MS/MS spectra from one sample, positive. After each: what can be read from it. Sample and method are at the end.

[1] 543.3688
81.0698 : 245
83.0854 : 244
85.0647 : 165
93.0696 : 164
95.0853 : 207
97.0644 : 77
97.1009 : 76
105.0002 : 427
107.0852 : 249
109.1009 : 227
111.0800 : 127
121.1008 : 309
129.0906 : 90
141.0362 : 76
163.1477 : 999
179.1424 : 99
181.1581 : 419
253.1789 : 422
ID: Low-mass fragments fit 163.1477 C12H19+, 129.0906 C7H13O2+, 121.1008 C9H13+, 111.0800 C7H11O+, 109.1009 C8H13+, 107.0852 C8H11+, 97.1009 C7H13+, 97.0644 C6H9O+, 95.0853 C7H11+, 93.0696 C7H9+, 85.0647 C5H9O+, 83.0854 C6H11+, 81.0698 C6H9+. Formula candidates: C30H55O6S+ 0.45. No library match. tR 373 s.

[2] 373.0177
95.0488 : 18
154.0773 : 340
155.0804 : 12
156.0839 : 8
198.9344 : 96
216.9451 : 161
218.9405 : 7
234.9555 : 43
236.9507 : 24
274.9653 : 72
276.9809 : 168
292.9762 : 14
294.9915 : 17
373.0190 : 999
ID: Likely inorganic or metal-containing ion. Estimated probability 0.80. tR 581 s.

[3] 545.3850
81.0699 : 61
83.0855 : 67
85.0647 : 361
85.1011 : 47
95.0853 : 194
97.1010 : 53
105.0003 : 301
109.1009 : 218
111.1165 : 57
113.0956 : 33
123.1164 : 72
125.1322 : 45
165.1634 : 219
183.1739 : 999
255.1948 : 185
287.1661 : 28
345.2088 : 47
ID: Best ion formula, uncertain: C29H54NO8+. The selected precursor is its M+1 isotope peak. Estimated probability 0.59. tR 420 s.

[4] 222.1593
82.0651 : 55 C5H8N+ loss of C7H12N2O
87.0440 : 21
98.0963 : 23
109.0758 : 999 C6H9N2+ loss of C6H11NO
119.0851 : 35
127.0863 : 24
167.1538 : 69 C10H19N2+ loss of C2HNO
178.1221 : 23
194.1528 : 22
195.1485 : 155 C11H19N2O+ loss of HCN
204.1377 : 45
ID: Ion C12H20N3O+, likely [M+H]+ of C12H19N3O; structure open. Estimated probability 0.85. tR 204 s.

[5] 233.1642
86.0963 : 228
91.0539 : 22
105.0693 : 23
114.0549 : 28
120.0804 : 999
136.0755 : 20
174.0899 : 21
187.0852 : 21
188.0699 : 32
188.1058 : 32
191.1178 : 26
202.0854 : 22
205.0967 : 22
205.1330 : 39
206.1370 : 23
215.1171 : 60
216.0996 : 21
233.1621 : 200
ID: Formula candidates: C14H21N2O+ 0.90. The first would be C14H20N2O as [M+H]+. If C14H21N2O+: main product ions: 120.0804 C8H10N+, 86.0963 C5H12N+. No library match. tR 162 s.

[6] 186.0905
84.9595 : 12
91.0541 : 13 C7H7+ loss of C5H5NO
98.0235 : 36
108.0438 : 14 C6H6NO+ loss of C6H6
119.0601 : 13
126.0547 : 15
126.0909 : 48
129.0694 : 12 C10H9+ loss of C2H3NO
141.0694 : 30 C11H9+ loss of CH3NO
143.0722 : 14 C10H9N+•
143.0846 : 18 C11H11+ loss of HNCO
144.0803 : 121 C10H10N+ loss of C2H2O
158.0958 : 62 C11H12N+ loss of CO
159.0912 : 16
168.0796 : 50 C12H10N+ loss of H2O
168.1008 : 129
169.0635 : 16 C12H9O+ loss of NH3
186.0900 : 999 C12H12NO+ (precursor)
ID: Ion formula C12H12NO+; adduct and structure open. Estimated probability 0.99. tR 182 s.

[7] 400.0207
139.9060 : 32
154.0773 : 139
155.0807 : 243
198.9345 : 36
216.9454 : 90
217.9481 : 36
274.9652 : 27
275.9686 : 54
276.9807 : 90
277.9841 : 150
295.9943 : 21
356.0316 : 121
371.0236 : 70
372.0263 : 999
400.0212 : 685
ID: Losses from the precursor: CO to 372.0263, CO2 to 356.0316. No formula scored well. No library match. tR 404 s.

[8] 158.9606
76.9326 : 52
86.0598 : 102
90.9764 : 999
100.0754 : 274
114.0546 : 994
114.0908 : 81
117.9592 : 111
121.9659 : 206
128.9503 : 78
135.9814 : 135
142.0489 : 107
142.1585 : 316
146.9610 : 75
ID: No formula scored well. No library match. tR 386 s.

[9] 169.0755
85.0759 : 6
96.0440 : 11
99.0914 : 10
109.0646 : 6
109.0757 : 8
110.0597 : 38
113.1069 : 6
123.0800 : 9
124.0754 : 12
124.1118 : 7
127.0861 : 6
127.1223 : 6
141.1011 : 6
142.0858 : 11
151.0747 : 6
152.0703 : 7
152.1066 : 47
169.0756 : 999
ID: No formula scored well. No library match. tR 110 s.

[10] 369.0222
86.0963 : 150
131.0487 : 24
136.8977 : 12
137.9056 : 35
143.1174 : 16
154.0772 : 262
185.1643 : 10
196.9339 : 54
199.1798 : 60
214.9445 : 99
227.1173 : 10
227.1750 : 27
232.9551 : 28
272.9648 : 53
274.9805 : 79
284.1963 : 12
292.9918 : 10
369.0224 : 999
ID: Likely inorganic or metal-containing ion. This scan alone may not settle the call. Estimated probability 0.78. tR 172 s.

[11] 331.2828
75.0441 : 21
81.0698 : 223 C6H9+
83.0854 : 202 C6H11+
85.1010 : 280 C6H13+
95.0853 : 379 C7H11+
97.1009 : 118 C7H13+
109.1009 : 211 C8H13+
111.1164 : 28
113.0594 : 73 C6H9O2+
123.1165 : 104 C9H15+
125.1319 : 22
137.1318 : 56 C10H17+ loss of C9H22O4
149.0229 : 999
151.1478 : 26
167.0335 : 330
239.2364 : 157 C16H31O+ loss of C3H8O3
257.2471 : 66 C16H33O2+ loss of C3H6O2
313.2723 : 671 C19H37O3+ loss of H2O
ID: Ion formula C19H39O4+; adduct and structure open. Likely class: Glycerolipids. Estimated probability 1.00. tR 380 s.

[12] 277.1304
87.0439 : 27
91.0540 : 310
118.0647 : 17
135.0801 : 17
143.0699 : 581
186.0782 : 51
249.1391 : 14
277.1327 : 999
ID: Low-mass fragments fit 143.0699 C7H11O3+, 91.0540 C7H7+. No formula scored well. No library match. tR 266 s.

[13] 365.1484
86.0965 : 49 C5H12N+
109.0757 : 21
119.0487 : 56 C8H7O+
123.0435 : 53 C7H7O2+
147.0440 : 41 C9H7O2+
172.1120 : 22
193.1330 : 21
195.1127 : 25
201.1015 : 999 C12H13N2O+ loss of C9H8O3
365.1494 : 282 C21H21N2O4+ (precursor)
ID: Best ion formula, uncertain: C21H21N2O4+. Estimated probability 0.71. tR 223 s.

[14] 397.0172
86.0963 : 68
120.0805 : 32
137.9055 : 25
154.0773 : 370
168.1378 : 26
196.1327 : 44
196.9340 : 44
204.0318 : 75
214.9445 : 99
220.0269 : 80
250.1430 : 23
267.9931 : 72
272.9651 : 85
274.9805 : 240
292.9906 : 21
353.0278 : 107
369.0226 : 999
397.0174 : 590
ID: Losses from the precursor: CO to 369.0226, CO2 to 353.0278. Low-mass fragments fit 86.0963 C5H12N+. No formula scored well. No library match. tR 195 s.

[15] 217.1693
91.0540 : 19 C7H7+ loss of C7H14N2
105.0696 : 19 C8H9+ loss of C6H12N2
109.0759 : 19 C6H9N2+ loss of C8H12
117.0695 : 19 C9H9+ loss of C5H12N2
120.0805 : 11 C8H10N+ loss of C6H11N
125.1069 : 26 C7H13N2+ loss of C7H8
144.0803 : 10 C10H10N+ loss of C4H11N
146.0958 : 11 C10H12N+ loss of C4H9N
158.0960 : 19 C11H12N+ loss of C3H9N
172.1111 : 9 C12H14N+ loss of C2H7N
175.0860 : 11
189.1012 : 19
189.1379 : 11 C12H17N2+ loss of C2H4
199.0846 : 15
199.1222 : 8
200.1053 : 19
200.1426 : 26 C14H18N+ loss of NH3
217.1694 : 999 C14H21N2+ (precursor)
ID: Ion C14H21N2+, likely [M+H]+ of C14H20N2; structure open. Estimated probability 0.71. tR 146 s.

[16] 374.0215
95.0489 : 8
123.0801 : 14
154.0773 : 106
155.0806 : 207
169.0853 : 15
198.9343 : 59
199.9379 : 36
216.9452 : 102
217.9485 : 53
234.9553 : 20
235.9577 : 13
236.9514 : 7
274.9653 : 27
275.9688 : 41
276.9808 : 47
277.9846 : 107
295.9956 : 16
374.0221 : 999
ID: Likely inorganic or metal-containing ion. Estimated probability 0.80. tR 432 s.

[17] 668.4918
81.0698 : 143 C6H9+
83.0854 : 72 C6H11+
89.0596 : 449 C4H9O2+
95.0854 : 177 C7H11+
99.0440 : 43 C5H7O2+
109.1008 : 117 C8H13+
121.1003 : 38
123.1166 : 37
133.0854 : 256 C6H13O3+
133.1009 : 39
177.1120 : 68 C8H17O4+
183.1373 : 218 C11H19O2+
199.1326 : 257 C11H19O3+
245.2260 : 83 C18H29+
263.2366 : 87 C18H31O+
307.2619 : 999 C20H35O2+
325.2727 : 847 C20H37O3+
532.2607 : 142
ID: Ion C34H70NO11+, likely [M+NH4]+ of C34H66O11; structure open. Estimated probability 0.81. tR 353 s.
Chance of each structure for C34H66O11 [M+NH4]+: CCCCCCC(O)CC=CCCCCCCCC(=O)OCCOCCOCCOCCOCCOCCOCCOCCO (in silico) 0.13 | something else 0.87

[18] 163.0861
80.0493 : 46 C5H6N+ loss of C4H5NO
93.0697 : 13
96.0441 : 392 C5H6NO+ loss of C4H5N
105.0445 : 31 C6H5N2+ loss of C3H6O
107.0601 : 36 C6H7N2+ loss of C3H4O
107.0851 : 14
108.0805 : 21
110.0597 : 56 C6H8NO+ loss of C3H3N
118.0650 : 23
120.0804 : 35 C8H10N+ loss of HNCO
121.0754 : 14
124.0389 : 594
135.0911 : 37 C8H11N2+ loss of CO
135.0997 : 16
136.0751 : 18
139.9818 : 17
145.0756 : 445 C9H9N2+ loss of H2O
163.0859 : 999 C9H11N2O+ (precursor)
ID: Ion C9H11N2O+, likely [M+H]+ of C9H10N2O; structure open. Likely class: Pyridines and derivatives. Estimated probability 0.77. tR 185 s.

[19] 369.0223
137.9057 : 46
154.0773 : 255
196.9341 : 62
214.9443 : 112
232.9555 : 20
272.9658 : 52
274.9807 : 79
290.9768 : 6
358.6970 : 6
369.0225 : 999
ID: Likely inorganic or metal-containing ion. Estimated probability 0.80. tR 533 s.

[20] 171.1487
84.0807 : 46 C5H10N+ loss of C4H9NO
86.0599 : 54 C4H8NO+ loss of C5H11N
86.0963 : 440 C5H12N+ loss of C4H7NO
87.0551 : 146 C3H7N2O+ loss of C6H12
89.0708 : 105 C3H9N2O+ loss of C6H10
98.0599 : 35
100.0754 : 169 C5H10NO+ loss of C4H9N
100.1119 : 40 C6H14N+ loss of C3H5NO
101.1070 : 30
126.0545 : 29
126.0911 : 42 C7H12NO+ loss of C2H7N
130.0651 : 31
143.1175 : 999 C7H15N2O+ loss of C2H4
153.1015 : 31
153.1124 : 39
154.1222 : 38
156.0681 : 34
171.1486 : 309 C9H19N2O+ (precursor)
ID: Ion C9H19N2O+, likely [M+H]+ of C9H18N2O; structure open. Estimated probability 0.85. tR 103 s.

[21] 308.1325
84.0808 : 57
86.0963 : 107
96.0805 : 41
98.0598 : 39
99.0438 : 224 C5H7O2+
109.0756 : 50
120.0806 : 69
121.0838 : 35
123.0913 : 42
152.1068 : 57 C9H14NO+ loss of C3H8O7
159.0649 : 999 C7H11O4+ loss of C5H11NO4
169.1332 : 138
183.1487 : 109
184.0964 : 44 C9H14NO3+ loss of C3H8O5
188.1175 : 71
193.1336 : 37
195.1489 : 46
281.2013 : 68
ID: Best ion formula, uncertain: C12H22NO8+. Another ion of the same compound would help confirm this. Estimated probability 0.51. tR 171 s.

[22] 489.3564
81.0699 : 56 C6H9+
83.0855 : 45 C6H11+
87.0439 : 37
89.0596 : 284
93.0697 : 24
95.0854 : 59 C7H11+
97.1011 : 34
109.1010 : 24
113.0594 : 999 C6H9O2+
114.0628 : 293
121.1008 : 37
133.0856 : 180
177.1116 : 55
309.2775 : 566 C20H37O2+ loss of C10H12O3
310.2803 : 49
377.1783 : 31
489.3552 : 29 C30H49O5+ (precursor)
ID: Best ion formula, uncertain: C30H49O5+. Estimated probability 0.58. tR 395 s.

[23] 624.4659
81.0698 : 180 C6H9+
83.0855 : 83 C6H11+
89.0596 : 283 C4H9O2+
95.0853 : 185 C7H11+
97.1010 : 51 C7H13+
99.0438 : 73 C5H7O2+
109.1009 : 129 C8H13+
119.0852 : 50 C9H11+
121.1008 : 61 C9H13+
123.1165 : 51 C9H15+
133.0856 : 175 C6H13O3+
133.1005 : 52 C10H13+
183.1375 : 284 C11H19O2+
199.1324 : 246 C11H19O3+
245.2258 : 101 C18H29+
263.2365 : 68 C18H31O+
307.2620 : 999 C20H35O2+
325.2727 : 836 C20H37O3+
ID: Ion C32H66NO10+, likely [M+NH4]+ of C32H62O10; structure open. Estimated probability 0.90. tR 352 s.
Chance of each structure for C32H62O10 [M+NH4]+: CCCCCCC(O)CC=CCCCCCCCC(=O)OCCOCCOCCOCCOCCOCCOCCO (in silico) 0.10 | something else 0.90

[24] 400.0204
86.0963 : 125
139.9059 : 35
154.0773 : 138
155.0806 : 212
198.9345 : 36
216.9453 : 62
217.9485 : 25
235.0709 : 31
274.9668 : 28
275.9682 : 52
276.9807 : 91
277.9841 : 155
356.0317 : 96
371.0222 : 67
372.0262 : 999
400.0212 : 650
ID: Losses from the precursor: CO to 372.0262. Low-mass fragments fit 86.0963 C5H12N+. No formula scored well. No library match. tR 238 s.

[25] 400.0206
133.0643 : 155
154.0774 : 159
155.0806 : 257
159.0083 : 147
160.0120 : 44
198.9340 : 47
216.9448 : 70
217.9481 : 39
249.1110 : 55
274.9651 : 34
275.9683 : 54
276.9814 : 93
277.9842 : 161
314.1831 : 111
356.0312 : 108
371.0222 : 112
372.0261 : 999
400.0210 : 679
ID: Losses from the precursor: CO to 372.0261, CO2 to 356.0312. No formula scored well. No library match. tR 346 s.

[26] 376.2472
149.0229 : 999 C8H5O3+
167.0334 : 467 C8H7O4+
249.1113 : 124 C14H17O4+ loss of C8H17N
263.0461 : 31
264.0494 : 36
320.1111 : 32
ID: Ion C22H34NO4+, likely [M+NH4]+ of C22H30O4; structure open. Likely class: Benzene and substituted derivatives. Estimated probability 0.82. tR 369 s.

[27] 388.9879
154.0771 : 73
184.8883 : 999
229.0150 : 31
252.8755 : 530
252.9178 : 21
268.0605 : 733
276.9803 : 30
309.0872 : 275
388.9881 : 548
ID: Likely inorganic or metal-containing ion. This scan alone may not settle the call. Estimated probability 0.78. tR 583 s.

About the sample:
Source: Homo sapiens
Acquired on: Q Exactive
Study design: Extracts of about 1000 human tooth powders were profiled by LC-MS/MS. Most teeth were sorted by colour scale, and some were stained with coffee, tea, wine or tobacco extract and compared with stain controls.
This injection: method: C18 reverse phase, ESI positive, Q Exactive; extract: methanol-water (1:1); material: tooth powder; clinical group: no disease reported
Title: phase2 1000 teeth
Tags: Teeth, Stains
Accession: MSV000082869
